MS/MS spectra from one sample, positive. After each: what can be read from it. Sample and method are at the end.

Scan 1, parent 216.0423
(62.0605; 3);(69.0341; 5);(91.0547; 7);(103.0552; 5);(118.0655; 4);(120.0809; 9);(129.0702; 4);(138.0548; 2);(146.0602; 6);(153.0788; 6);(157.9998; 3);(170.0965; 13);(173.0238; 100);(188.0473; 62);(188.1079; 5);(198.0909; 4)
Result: Tentatively N-(4-chloro-2,5-dimethoxyphenyl)formamide, COc1cc(NC=O)c(OC)cc1Cl or a related isomer (C9H10ClNO3, [M+H]+). Likely class: Benzene and substituted derivatives. (p = 0.50). Retention 215 s.
Peaks:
69.0341 = C4H5O+
91.0547 = C7H7+
103.0552 = C8H7+
118.0655 = C8H8N+ (loss of CH3ClO3)
120.0809 = C8H10N+ (loss of CHClO3)
146.0602 = C9H8NO+ (loss of H3ClO2)
173.0238 = C7H8ClNO2+•
188.0473 = C8H11ClNO2+ (loss of CO)
Candidates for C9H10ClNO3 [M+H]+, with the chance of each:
N-(4-chloro-2,5-dimethoxyphenyl)formamide, COc1cc(NC=O)c(OC)cc1Cl, p=34%
none of these, p=66%

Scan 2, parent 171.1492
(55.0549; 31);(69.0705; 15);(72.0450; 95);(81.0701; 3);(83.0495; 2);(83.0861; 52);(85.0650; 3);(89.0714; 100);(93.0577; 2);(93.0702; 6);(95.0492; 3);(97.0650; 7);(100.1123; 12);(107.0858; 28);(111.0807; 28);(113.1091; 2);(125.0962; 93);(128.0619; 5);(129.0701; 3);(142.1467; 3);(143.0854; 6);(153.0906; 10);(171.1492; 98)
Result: Likely formula C9H18N2O ([M+H]+, ion C9H19N2O+). A better scan would help confirm this. (p = 0.75). Retention 215 s.
Peaks:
55.0549 = C4H7+
69.0705 = C5H9+
72.0450 = C3H6NO+ (loss of C6H13N)
83.0861 = C6H11+ (loss of C3H8N2O)
89.0714 = C3H9N2O+ (loss of C6H10)
93.0702 = C7H9+ (loss of C2H10N2O)
97.0650 = C6H9O+ (loss of C3H10N2)
100.1123 = C6H14N+ (loss of C3H5NO)
107.0858 = C8H11+ (loss of CH8N2O)
111.0807 = C7H11O+ (loss of C2H8N2)
125.0962 = C8H13O+ (loss of CH6N2)
171.1492 = C9H19N2O+ precursor
Candidates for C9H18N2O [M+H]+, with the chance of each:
3-Cyclohexyl-1,1-dimethylurea, CN(C)C(=O)NC1CCCCC1, p=15%
1-Cyclohexyl-3-ethylurea, CCNC(=O)NC1CCCCC1, p=4%
none of these, p=81%

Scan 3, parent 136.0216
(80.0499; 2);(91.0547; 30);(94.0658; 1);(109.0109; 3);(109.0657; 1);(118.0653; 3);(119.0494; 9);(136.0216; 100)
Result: Ion formula probably C7H6NS+. Retention 216 s.

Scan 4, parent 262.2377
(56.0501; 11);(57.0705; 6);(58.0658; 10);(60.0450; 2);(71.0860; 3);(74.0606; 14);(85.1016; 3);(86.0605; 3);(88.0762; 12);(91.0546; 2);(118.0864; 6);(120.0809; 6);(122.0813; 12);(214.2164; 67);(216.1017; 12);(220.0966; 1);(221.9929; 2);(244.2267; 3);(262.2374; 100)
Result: Tentatively N,N-bis(2-hydroxyethyl)decan-1-amine oxide, CCCCCCCCCC[N+]([O-])(CCO)CCO or a related isomer (C14H31NO3, [M+H]+). (p = 0.62). Retention 217 s.
Peaks:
56.0501 = C3H6N+
57.0705 = C4H9+
58.0658 = C3H8N+
71.0860 = C5H11+
74.0606 = C3H8NO+
85.1016 = C6H13+
88.0762 = C4H10NO+
118.0864 = C5H12NO2+
122.0813 = C4H12NO3+
214.2164 = C13H28NO+ (loss of CH4O2)
244.2267 = C14H30NO2+ (loss of H2O)
262.2374 = C14H32NO3+ precursor
Candidates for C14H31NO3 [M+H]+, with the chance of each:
N,N-bis(2-hydroxyethyl)decan-1-amine oxide, CCCCCCCCCC[N+]([O-])(CCO)CCO, p=62%
none of these, p=38%

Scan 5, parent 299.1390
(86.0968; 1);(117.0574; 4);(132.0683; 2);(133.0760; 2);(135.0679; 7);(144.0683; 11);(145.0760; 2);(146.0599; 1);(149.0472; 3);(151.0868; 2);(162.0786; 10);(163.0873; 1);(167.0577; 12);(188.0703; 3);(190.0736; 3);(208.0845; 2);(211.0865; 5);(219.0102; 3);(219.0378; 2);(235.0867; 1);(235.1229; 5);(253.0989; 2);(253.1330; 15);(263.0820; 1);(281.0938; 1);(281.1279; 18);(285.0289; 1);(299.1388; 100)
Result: The ion is C17H19N2O3+. (p = 0.99). Retention 217 s.
Peaks:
86.0968 = C5H12N+
117.0574 = C8H7N+•
133.0760 = C8H9N2+
135.0679 = C8H9NO+•
144.0683 = C9H8N2+•
145.0760 = C9H9N2+
146.0599 = C9H8NO+
149.0472 = C8H7NO2+•
151.0868 = C8H11N2O+
162.0786 = C9H10N2O+•
163.0873 = C9H11N2O+
167.0577 = C8H9NO3+•
188.0703 = C11H10NO2+
190.0736 = C10H10N2O2+•
208.0845 = C10H12N2O3+•
211.0865 = C13H11N2O+ (loss of C4H8O2)
235.0867 = C15H11N2O+ (loss of C2H8O2)
235.1229 = C16H15N2+ (loss of CH2O2 + H2O)
299.1388 = C17H19N2O3+ precursor

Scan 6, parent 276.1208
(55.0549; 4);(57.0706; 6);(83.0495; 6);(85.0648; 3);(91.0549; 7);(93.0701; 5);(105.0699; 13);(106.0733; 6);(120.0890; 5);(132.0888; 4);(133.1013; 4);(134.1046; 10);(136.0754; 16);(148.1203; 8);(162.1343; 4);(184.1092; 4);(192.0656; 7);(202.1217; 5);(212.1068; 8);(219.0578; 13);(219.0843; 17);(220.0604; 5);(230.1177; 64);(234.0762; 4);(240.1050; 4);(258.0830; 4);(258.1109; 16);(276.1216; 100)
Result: The ion is C13H19NNaO4+. Another ion of the same compound would help confirm this. Retention 217 s.

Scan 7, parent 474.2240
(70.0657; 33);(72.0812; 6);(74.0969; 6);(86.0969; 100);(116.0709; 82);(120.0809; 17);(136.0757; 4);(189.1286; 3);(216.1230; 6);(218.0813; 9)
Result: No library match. Tentative formulas, best first: C22H37NO8P+ 0.09. By mass alone: 120.0809 C8H10N+, 116.0709 C5H10NO2+, 86.0969 C5H12N+, 74.0969 C4H12N+, 72.0812 C4H10N+, 70.0657 C4H8N+. Commonly read as 120.0809 (phenylalanine immonium), 86.0969 (leucine or isoleucine immonium), 70.0657 (proline immonium), though other structures fit. Retention 218 s.

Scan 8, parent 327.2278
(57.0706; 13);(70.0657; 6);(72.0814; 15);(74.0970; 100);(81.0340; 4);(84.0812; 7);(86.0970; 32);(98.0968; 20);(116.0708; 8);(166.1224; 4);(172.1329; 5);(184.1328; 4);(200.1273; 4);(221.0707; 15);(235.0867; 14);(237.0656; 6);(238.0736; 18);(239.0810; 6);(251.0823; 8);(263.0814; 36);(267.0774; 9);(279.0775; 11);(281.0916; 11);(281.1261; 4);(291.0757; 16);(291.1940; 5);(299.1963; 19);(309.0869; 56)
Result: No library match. No confident formula. Losses from the precursor: C2H4 to 299.1963. By mass alone: 116.0708 C5H10NO2+, 98.0968 C6H12N+, 86.0970 C5H12N+, 84.0812 C5H10N+, 74.0970 C4H12N+, 72.0814 C4H10N+, 70.0657 C4H8N+. Commonly read as 86.0970 (leucine or isoleucine immonium), though other structures fit. Retention 219 s.

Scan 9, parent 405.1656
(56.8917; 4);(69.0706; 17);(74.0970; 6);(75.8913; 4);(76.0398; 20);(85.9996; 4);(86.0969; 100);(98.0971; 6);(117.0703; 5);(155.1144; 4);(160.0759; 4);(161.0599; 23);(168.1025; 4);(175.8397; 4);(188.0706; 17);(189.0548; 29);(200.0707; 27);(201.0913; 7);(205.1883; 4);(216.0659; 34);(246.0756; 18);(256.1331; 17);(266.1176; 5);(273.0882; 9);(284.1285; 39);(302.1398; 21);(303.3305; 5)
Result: Ion formula probably C20H25N2O7+. (p = 0.65). Retention 220 s.
Peaks:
69.0706 = C5H9+
74.0970 = C4H12N+
76.0398 = C2H6NO2+
86.0969 = C5H12N+
98.0971 = C6H12N+
117.0703 = C9H9+
160.0759 = C10H10NO+
161.0599 = C10H9O2+
168.1025 = C9H14NO2+
188.0706 = C11H10NO2+
189.0548 = C11H9O3+
200.0707 = C12H10NO2+
201.0913 = C13H13O2+
216.0659 = C12H10NO3+
246.0756 = C13H12NO4+
256.1331 = C16H18NO2+
266.1176 = C17H16NO2+
273.0882 = C14H13N2O4+
284.1285 = C17H18NO3+
302.1398 = C17H20NO4+

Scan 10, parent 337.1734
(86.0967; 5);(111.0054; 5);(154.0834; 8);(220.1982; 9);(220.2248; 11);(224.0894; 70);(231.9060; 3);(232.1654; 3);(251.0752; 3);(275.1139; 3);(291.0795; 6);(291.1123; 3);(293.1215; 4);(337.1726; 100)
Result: Ion formula probably C15H26N2NaO5+. (p = 0.70). Retention 221 s.
Peaks:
86.0967 = C5H12N+
111.0054 = C3H4NaO3+
154.0834 = C6H13NNaO2+
224.0894 = C9H15NNaO4+
337.1726 = C15H26N2NaO5+ precursor

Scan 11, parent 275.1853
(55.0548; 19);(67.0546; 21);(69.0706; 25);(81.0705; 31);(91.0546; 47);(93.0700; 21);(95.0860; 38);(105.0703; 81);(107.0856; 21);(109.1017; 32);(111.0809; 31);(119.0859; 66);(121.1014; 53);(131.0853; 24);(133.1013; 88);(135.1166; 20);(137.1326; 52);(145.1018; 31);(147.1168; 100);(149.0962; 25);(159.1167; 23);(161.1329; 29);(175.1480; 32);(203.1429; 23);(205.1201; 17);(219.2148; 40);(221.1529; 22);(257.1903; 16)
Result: Likely formula C14H26O5 ([M+H]+, ion C14H27O5+). (p = 0.87). Retention 221 s.
Peaks:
55.0548 = C4H7+
67.0546 = C5H7+
69.0706 = C5H9+
81.0705 = C6H9+
91.0546 = C7H7+
93.0700 = C7H9+
95.0860 = C7H11+
105.0703 = C8H9+
107.0856 = C8H11+
109.1017 = C8H13+
111.0809 = C7H11O+
119.0859 = C9H11+
121.1014 = C9H13+
131.0853 = C10H11+
133.1013 = C10H13+
135.1166 = C10H15+
137.1326 = C10H17+
145.1018 = C11H13+
147.1168 = C11H15+
149.0962 = C10H13O+
159.1167 = C12H15+
161.1329 = C12H17+
175.1480 = C13H19+
203.1429 = C14H19O+ (loss of H8O4)

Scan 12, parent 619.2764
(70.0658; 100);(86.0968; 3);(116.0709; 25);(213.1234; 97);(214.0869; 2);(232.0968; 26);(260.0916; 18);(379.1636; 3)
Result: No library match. Tentative formulas, best first: C33H39N4O8+ 0.08. By mass alone: 116.0709 C5H10NO2+, 70.0658 C4H8N+. Commonly read as 70.0658 (proline immonium), though other structures fit. Retention 223 s.

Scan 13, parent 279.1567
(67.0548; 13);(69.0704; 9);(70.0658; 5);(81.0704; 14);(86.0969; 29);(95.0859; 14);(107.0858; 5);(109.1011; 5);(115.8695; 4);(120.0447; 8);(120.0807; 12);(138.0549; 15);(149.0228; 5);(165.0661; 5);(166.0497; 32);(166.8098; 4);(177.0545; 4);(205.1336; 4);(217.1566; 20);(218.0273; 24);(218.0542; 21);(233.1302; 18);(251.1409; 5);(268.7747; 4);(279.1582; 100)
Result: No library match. No confident formula. By mass alone: 120.0807 C8H10N+, 109.1011 C8H13+, 107.0858 C8H11+, 95.0859 C7H11+, 86.0969 C5H12N+, 81.0704 C6H9+, 69.0704 C5H9+, 67.0548 C5H7+. Commonly read as 120.0807 (phenylalanine immonium), 86.0969 (leucine or isoleucine immonium), though other structures fit. Retention 223 s.

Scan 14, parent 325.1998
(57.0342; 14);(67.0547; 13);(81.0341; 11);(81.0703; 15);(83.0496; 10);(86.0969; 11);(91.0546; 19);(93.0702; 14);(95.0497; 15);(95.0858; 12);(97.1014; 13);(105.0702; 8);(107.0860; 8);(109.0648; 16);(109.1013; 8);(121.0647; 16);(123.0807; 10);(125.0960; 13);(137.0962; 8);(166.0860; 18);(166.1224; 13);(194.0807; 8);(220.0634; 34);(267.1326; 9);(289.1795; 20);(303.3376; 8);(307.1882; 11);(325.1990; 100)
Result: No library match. No confident formula. Losses from the precursor: 2 H2O to 289.1795. By mass alone: 166.1224 C10H16NO+, 137.0962 C9H13O+, 125.0960 C8H13O+, 123.0807 C8H11O+, 121.0647 C8H9O+, 109.1013 C8H13+, 109.0648 C7H9O+, 107.0860 C8H11+, 105.0702 C8H9+, 97.1014 C7H13+, 95.0858 C7H11+, 95.0497 C6H7O+, 93.0702 C7H9+, 91.0546 C7H7+, 86.0969 C5H12N+, 83.0496 C5H7O+, 81.0703 C6H9+, 81.0341 C5H5O+, 67.0547 C5H7+. Commonly read as 91.0546 (benzyl or tropylium), 86.0969 (leucine or isoleucine immonium), though other structures fit. Retention 224 s.

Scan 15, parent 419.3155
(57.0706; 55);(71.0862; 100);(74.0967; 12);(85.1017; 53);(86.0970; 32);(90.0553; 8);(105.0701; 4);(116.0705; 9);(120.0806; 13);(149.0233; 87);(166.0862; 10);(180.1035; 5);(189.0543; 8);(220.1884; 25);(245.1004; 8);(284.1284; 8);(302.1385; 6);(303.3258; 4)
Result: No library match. No confident formula. By mass alone: 120.0806 C8H10N+, 116.0705 C5H10NO2+, 90.0553 C3H8NO2+, 86.0970 C5H12N+, 85.1017 C6H13+, 74.0967 C4H12N+, 71.0862 C5H11+. Commonly read as 86.0970 (leucine or isoleucine immonium), though other structures fit. Retention 225 s.

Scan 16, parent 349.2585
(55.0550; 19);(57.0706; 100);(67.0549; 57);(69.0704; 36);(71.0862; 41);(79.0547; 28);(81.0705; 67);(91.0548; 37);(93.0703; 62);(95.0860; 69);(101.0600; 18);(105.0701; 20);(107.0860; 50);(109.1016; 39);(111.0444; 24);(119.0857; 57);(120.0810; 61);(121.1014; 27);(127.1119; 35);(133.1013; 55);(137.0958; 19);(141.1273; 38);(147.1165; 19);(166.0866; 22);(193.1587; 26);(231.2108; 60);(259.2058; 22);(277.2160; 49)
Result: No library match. No confident formula. By mass alone: 166.0866 C9H12NO2+, 141.1273 C9H17O+, 133.1013 C10H13+, 127.1119 C8H15O+, 121.1014 C9H13+, 120.0810 C8H10N+, 119.0857 C9H11+, 111.0444 C6H7O2+, 109.1016 C8H13+, 107.0860 C8H11+, 105.0701 C8H9+, 101.0600 C5H9O2+, 95.0860 C7H11+, 93.0703 C7H9+, 91.0548 C7H7+, 81.0705 C6H9+, 79.0547 C6H7+, 69.0704 C5H9+. Commonly read as 120.0810 (phenylalanine immonium), 91.0548 (benzyl or tropylium), though other structures fit. Retention 225 s.

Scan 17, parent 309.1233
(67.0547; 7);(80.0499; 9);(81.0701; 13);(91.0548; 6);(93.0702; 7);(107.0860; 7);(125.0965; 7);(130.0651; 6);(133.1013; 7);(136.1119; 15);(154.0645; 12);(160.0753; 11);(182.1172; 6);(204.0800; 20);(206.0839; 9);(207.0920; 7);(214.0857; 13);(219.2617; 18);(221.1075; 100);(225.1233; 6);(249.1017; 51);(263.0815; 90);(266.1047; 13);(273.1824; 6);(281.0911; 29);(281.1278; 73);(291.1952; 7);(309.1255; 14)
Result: Likely formula C18H16N2O3 ([M+H]+, ion C18H17N2O3+). (p = 0.75). Retention 226 s.
Peaks:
67.0547 = C5H7+
80.0499 = C5H6N+
81.0701 = C6H9+
91.0548 = C7H7+
93.0702 = C7H9+
107.0860 = C8H11+
130.0651 = C9H8N+
133.1013 = C10H13+
154.0645 = C11H8N+
160.0753 = C10H10NO+
207.0920 = C14H11N2+
214.0857 = C13H12NO2+ (loss of C5H5NO)
221.1075 = C15H13N2+ (loss of C3H4O3)
249.1017 = C16H13N2O+ (loss of C2H4O2)
263.0815 = C16H11N2O2+ (loss of C2H6O)
266.1047 = C16H14N2O2+•
309.1255 = C18H17N2O3+ precursor

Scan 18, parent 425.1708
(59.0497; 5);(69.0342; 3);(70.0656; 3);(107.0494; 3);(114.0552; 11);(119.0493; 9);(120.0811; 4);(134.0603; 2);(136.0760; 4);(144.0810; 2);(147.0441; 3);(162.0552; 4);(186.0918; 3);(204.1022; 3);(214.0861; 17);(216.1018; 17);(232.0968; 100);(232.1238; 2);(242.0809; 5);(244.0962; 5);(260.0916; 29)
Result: Likely formula C23H24N2O6 ([M+H]+, ion C23H25N2O6+). Likely class: Carboxylic acids and derivatives. (p = 0.81). Retention 226 s.
Peaks:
59.0497 = C3H7O+
114.0552 = C5H8NO2+
119.0493 = C8H7O+
120.0811 = C8H10N+
136.0760 = C8H10NO+
214.0861 = C13H12NO2+
216.1018 = C13H14NO2+
232.0968 = C13H14NO3+
242.0809 = C14H12NO3+
260.0916 = C14H14NO4+

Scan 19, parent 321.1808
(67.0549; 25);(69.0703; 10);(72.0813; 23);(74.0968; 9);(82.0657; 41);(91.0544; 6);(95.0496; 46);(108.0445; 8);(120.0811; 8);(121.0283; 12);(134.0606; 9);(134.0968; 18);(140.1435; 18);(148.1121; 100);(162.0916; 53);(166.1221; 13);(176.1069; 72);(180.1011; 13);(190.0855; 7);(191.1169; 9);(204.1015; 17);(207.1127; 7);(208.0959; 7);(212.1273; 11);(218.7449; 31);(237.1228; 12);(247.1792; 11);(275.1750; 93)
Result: Likely formula C17H24N2O4 ([M+H]+, ion C17H25N2O4+). (p = 0.77). Retention 226 s.
Peaks:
67.0549 = C5H7+
69.0703 = C5H9+
72.0813 = C4H10N+
74.0968 = C4H12N+
82.0657 = C5H8N+
91.0544 = C7H7+
95.0496 = C6H7O+
108.0445 = C6H6NO+
120.0811 = C8H10N+
121.0283 = C7H5O2+
134.0606 = C8H8NO+
134.0968 = C9H12N+
140.1435 = C9H18N+
148.1121 = C10H14N+
162.0916 = C10H12NO+
166.1221 = C10H16NO+
176.1069 = C11H14NO+
204.1015 = C12H14NO2+
207.1127 = C11H15N2O2+
275.1750 = C16H23N2O2+ (loss of CH2O2)

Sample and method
The study covers: Botrytis cinerea, Bacillus subtilis
Acquired on: Q Exactive HF
Method: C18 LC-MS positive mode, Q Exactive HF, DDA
Dataset: Botrytis-Bacillus - Interaction
